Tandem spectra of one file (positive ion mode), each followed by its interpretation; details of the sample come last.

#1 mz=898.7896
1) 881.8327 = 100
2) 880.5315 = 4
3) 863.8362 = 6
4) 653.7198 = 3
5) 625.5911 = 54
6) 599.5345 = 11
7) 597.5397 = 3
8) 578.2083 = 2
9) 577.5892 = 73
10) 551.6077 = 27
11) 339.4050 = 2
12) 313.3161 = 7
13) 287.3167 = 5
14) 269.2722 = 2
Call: Composition C57H104NO6+; not identified further. A better scan would help confirm this. Eluted at 27.7 min.

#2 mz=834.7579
1) 834.7586 = 100 C52H100NO6+ precursor
2) 592.5325 = 21 C37H70NO4+
3) 591.5290 = 2
4) 589.5212 = 2 C38H69O4+
5) 577.5220 = 4 C37H69O4+
6) 575.5059 = 3 C37H67O4+
7) 570.5505 = 21 C35H72NO4+
8) 563.5064 = 8 C36H67O4+
9) 561.4910 = 8 C36H65O4+
10) 551.5063 = 1 C35H67O4+
11) 549.4908 = 5 C35H65O4+
12) 547.4735 = 1 C35H63O4+
13) 545.4573 = 6
14) 537.4905 = 3 C34H65O4+
15) 535.4743 = 4 C34H63O4+
16) 523.4748 = 10 C33H63O4+
17) 313.2753 = 3 C19H37O3+
18) 272.2977 = 1
19) 239.2383 = 2 C16H31O+
20) 225.2226 = 3 C15H29O+
21) 149.1334 = 1 C11H17+
22) 137.1333 = 1 C10H17+
23) 135.1177 = 2 C10H15+
24) 123.1174 = 2 C9H15+
25) 121.1018 = 2 C9H13+
26) 109.1017 = 3 C8H13+
27) 97.1017 = 2 C7H13+
28) 95.0860 = 5 C7H11+
Call: Ion formula probably C52H100NO6+. Eluted at 27.7 min.

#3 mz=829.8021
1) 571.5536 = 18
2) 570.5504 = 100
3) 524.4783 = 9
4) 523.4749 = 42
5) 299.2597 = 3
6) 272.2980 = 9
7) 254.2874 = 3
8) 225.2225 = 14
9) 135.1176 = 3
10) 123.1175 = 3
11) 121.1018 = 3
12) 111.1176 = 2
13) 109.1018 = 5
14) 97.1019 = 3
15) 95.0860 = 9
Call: By mass alone: 109.1018 C8H13+, 95.0860 C7H11+. No formula scored well. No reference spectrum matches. Eluted at 27.7 min.

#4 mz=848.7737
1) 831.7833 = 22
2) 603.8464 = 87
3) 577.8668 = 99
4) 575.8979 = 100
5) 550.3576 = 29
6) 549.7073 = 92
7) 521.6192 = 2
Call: Ion formula probably C53H102NO6+. A better scan would help confirm this. Much of the strong signal is not assigned to this ion. Eluted at 27.7 min.

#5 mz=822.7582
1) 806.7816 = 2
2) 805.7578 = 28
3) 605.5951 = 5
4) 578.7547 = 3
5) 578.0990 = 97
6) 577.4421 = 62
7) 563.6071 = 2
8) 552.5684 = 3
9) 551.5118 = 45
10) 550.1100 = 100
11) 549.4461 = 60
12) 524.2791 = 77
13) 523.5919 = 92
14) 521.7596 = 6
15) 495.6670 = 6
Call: Ion formula probably C51H100NO6+. Much of the strong signal is not assigned to this ion. Eluted at 27.7 min.

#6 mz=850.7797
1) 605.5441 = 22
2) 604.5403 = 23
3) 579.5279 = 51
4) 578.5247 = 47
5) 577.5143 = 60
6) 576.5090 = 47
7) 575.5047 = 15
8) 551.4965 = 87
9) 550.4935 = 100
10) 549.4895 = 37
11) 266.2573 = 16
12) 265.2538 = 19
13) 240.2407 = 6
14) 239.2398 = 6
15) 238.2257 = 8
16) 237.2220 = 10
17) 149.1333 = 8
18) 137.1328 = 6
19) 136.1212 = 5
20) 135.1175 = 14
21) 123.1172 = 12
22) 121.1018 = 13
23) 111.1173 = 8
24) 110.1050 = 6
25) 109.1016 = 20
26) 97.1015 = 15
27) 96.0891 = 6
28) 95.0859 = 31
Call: Ion formula probably C53H102NO6+. The selected precursor is its M+2 isotope peak. Eluted at 27.8 min.

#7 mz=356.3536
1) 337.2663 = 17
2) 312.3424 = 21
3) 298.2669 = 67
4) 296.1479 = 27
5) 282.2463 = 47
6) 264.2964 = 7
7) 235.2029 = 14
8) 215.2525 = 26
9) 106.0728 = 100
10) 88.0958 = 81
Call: Ion formula probably C22H46NO2+. Much of the strong signal is not assigned to this ion. Eluted at 27.8 min.

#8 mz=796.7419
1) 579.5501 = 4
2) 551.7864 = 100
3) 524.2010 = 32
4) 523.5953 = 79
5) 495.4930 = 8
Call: Ion formula probably C49H98NO6+. A better scan would help confirm this. Much of the strong signal is not assigned to this ion. Eluted at 27.8 min.

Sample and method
Source: Homo sapiens
Acquired on: LTQ Orbitrap Velos
Run details: material: cells; strain: HEK293T; treatment: viral protein NSP7 plasmid; time: 48 h
Study: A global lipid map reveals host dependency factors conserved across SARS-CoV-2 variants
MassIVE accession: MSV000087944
